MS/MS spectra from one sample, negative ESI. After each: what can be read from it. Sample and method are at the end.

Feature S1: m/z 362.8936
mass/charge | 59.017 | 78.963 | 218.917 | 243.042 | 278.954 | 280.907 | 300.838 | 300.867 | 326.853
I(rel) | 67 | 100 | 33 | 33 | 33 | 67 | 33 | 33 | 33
Ion formula probably C10H8Cl4O4P-. Some main peaks are unassigned, so the spectrum may be mixed. It comes off at 587 s.

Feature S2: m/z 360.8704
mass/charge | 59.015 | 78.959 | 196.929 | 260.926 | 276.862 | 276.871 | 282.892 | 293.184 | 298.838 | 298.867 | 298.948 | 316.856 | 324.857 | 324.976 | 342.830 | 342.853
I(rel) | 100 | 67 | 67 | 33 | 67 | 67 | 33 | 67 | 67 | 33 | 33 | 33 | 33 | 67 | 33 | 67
Likely inorganic or metal-containing ion. Estimated probability 0.65. It comes off at 583 s.

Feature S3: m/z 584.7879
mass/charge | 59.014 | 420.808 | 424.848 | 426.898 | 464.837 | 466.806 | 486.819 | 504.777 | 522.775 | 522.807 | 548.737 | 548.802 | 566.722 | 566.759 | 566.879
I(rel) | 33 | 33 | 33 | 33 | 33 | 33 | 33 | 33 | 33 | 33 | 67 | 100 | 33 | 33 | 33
Likely inorganic or metal-containing ion. Estimated probability 0.65. It comes off at 587 s.

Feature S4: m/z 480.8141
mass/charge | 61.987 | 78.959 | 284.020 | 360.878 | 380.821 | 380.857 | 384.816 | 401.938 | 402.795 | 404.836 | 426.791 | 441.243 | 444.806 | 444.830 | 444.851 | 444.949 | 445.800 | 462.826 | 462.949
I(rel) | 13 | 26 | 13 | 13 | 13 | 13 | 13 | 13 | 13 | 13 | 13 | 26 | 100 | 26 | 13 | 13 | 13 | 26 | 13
Likely inorganic or metal-containing ion. Estimated probability 0.65. It comes off at 583 s.

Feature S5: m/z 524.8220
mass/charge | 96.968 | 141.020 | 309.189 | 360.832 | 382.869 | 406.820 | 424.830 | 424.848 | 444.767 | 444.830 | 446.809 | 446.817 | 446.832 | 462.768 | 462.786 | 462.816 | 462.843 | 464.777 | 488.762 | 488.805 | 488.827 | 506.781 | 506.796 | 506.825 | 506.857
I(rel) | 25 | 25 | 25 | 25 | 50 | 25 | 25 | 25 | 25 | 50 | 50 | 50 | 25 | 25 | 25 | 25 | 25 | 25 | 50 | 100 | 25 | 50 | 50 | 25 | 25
Likely inorganic or metal-containing ion. Estimated probability 0.65. It comes off at 586 s.

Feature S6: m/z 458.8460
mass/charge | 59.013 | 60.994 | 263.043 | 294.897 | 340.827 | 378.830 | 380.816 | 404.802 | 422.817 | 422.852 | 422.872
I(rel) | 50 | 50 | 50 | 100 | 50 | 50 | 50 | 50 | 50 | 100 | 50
Likely inorganic or metal-containing ion. Estimated probability 0.65. It comes off at 584 s.

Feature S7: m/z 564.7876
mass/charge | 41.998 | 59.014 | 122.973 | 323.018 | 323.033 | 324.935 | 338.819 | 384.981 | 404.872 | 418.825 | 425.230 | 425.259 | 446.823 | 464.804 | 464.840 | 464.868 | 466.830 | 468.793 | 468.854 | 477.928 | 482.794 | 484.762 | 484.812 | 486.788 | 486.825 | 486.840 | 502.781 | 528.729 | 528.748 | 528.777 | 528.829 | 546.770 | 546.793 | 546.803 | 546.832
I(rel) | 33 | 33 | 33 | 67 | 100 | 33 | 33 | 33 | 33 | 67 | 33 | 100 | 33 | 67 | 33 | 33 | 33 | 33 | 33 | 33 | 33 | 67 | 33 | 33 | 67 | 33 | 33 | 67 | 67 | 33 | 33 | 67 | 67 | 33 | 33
Likely inorganic or metal-containing ion. Estimated probability 0.65. The spectrum may be mixed. It comes off at 584 s.

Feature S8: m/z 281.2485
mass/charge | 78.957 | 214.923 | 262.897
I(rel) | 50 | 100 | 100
Ion formula probably C18H33O2-. Some main peaks are unassigned, so the spectrum may be mixed. It comes off at 589 s.

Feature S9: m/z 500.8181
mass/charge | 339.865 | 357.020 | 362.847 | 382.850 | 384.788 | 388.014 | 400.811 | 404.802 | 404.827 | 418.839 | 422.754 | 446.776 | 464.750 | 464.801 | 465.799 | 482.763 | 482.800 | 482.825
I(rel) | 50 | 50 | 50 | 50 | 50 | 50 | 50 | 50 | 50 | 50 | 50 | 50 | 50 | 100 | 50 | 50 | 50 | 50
Likely inorganic or metal-containing ion. Estimated probability 0.65. The spectrum may be mixed. It comes off at 582 s.

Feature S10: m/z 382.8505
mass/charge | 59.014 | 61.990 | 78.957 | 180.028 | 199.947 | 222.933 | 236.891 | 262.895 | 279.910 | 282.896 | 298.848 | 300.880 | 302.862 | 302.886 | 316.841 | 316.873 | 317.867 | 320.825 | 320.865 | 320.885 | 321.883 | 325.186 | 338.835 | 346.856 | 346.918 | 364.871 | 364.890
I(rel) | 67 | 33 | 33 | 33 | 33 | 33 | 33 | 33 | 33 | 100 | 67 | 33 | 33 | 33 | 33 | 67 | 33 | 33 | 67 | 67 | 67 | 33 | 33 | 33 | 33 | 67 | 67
Likely inorganic or metal-containing ion. Estimated probability 0.65. The spectrum may be mixed. It comes off at 587 s.

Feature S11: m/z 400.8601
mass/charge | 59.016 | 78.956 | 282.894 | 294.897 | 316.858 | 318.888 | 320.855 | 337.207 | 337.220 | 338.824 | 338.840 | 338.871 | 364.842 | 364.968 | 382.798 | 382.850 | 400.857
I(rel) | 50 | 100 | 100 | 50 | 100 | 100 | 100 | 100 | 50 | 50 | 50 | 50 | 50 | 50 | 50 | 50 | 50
Likely inorganic or metal-containing ion. Estimated probability 0.65. It comes off at 584 s.

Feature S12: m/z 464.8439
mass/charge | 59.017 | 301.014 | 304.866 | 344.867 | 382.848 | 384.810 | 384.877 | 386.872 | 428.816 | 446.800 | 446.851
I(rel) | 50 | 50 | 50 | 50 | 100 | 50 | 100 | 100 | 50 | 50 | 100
Likely inorganic or metal-containing ion. Estimated probability 0.65. It comes off at 584 s.

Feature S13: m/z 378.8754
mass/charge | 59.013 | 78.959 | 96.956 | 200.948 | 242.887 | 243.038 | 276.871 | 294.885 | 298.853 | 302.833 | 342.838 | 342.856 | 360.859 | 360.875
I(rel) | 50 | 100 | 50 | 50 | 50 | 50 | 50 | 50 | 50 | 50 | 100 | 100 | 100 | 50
Likely inorganic or metal-containing ion. Estimated probability 0.65. It comes off at 583 s.

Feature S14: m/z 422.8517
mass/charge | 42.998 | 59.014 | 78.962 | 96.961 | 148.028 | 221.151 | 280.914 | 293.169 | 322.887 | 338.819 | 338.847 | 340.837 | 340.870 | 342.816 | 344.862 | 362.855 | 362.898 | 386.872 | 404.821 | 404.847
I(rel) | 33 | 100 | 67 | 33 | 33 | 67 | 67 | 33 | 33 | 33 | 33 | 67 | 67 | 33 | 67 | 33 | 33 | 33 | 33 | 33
Likely inorganic or metal-containing ion. Estimated probability 0.65. It comes off at 584 s.

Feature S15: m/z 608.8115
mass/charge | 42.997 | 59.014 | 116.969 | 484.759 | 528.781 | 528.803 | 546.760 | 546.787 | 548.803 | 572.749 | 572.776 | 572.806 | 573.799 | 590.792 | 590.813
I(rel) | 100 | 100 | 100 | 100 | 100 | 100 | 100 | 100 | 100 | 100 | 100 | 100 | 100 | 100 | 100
Likely inorganic or metal-containing ion. Estimated probability 0.65. The spectrum may be mixed. It comes off at 587 s.

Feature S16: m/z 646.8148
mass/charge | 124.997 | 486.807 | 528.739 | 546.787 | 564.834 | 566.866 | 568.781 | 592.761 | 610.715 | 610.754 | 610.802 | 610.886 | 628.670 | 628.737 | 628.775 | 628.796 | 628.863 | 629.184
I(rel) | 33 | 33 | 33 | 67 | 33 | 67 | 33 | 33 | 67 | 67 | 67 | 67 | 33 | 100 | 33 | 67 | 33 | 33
Likely inorganic or metal-containing ion. Estimated probability 0.65. The spectrum may be mixed. It comes off at 587 s.

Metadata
Organism: Homo sapiens
Acquired on: ABI Sciex 6600 TripleTOF
Preparation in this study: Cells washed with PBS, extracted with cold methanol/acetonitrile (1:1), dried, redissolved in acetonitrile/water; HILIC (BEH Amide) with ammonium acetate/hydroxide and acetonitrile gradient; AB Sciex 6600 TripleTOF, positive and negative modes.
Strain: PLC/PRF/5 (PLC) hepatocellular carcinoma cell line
Material: Cultured cells
Genotype: circLARP2 knockout
This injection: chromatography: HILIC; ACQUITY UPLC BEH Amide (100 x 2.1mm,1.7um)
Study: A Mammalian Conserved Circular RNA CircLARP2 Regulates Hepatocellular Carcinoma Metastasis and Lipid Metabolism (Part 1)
